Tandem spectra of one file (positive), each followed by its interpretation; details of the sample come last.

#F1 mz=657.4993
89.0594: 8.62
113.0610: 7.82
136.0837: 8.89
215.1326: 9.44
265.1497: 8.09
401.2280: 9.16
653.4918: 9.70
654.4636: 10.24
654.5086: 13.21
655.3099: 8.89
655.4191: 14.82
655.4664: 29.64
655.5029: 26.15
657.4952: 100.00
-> Low-mass fragments fit 89.0594 C4H9O2+. Often a marker: 89.0594 (polyethylene glycol unit); isomers are possible. tR 8.5 min.

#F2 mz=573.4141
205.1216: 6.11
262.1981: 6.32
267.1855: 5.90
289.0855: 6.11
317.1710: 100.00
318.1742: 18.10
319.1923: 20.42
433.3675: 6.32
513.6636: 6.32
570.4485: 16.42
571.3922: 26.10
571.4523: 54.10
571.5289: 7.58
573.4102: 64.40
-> Ion formula probably C33H58NaO6+. A better scan would help confirm this. tR 8.5 min.

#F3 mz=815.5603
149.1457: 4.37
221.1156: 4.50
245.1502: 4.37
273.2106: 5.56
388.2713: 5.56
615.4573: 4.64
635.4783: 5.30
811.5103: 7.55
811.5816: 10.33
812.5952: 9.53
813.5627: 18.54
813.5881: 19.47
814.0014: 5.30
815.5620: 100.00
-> Ion formula probably C42H82NNaO10P+. The selected precursor is its M+1 isotope peak. tR 8.4 min.

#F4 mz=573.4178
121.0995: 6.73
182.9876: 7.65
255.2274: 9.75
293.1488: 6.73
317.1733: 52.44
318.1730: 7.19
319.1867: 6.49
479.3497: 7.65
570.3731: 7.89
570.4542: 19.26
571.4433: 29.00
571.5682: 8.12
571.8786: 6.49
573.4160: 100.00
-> Ion formula probably C35H57O6+. A better scan would help confirm this. tR 8.5 min.

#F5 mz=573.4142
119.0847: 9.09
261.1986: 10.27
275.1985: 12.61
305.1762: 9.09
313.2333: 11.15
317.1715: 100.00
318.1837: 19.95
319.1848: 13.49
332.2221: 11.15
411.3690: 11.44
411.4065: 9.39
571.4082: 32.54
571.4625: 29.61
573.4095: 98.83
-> Low-mass fragments fit 119.0847 C9H11+. tR 8.5 min.

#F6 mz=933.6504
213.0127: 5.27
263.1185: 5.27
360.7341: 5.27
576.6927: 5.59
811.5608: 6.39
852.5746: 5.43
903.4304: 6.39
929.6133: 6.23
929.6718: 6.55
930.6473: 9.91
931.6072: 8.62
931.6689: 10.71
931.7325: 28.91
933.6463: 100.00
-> Ion formula probably C48H94NaO15+. This ion alone may not settle the call. tR 8.6 min.

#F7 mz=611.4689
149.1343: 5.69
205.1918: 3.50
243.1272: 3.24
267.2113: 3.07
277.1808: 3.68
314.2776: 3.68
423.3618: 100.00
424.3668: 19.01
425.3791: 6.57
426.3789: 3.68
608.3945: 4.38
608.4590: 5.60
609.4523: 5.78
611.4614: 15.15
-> Likely formula C39H62O5 ([M+H]+, ion C39H63O5+). A better scan would help confirm this. Estimated probability 0.80. tR 8.5 min.
Annotated peaks: 423.3618 C30H47O+ loss of C9H16O4; 425.3791 C30H49O+ loss of C9H14O4; 611.4614 C39H63O5+ precursor

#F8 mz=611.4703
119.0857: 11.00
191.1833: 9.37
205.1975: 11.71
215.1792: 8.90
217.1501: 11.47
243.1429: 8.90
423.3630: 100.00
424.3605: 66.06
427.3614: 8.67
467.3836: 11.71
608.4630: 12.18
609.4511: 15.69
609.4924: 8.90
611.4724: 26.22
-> Ion formula probably C39H63O5+. A better scan would help confirm this. tR 8.5 min.
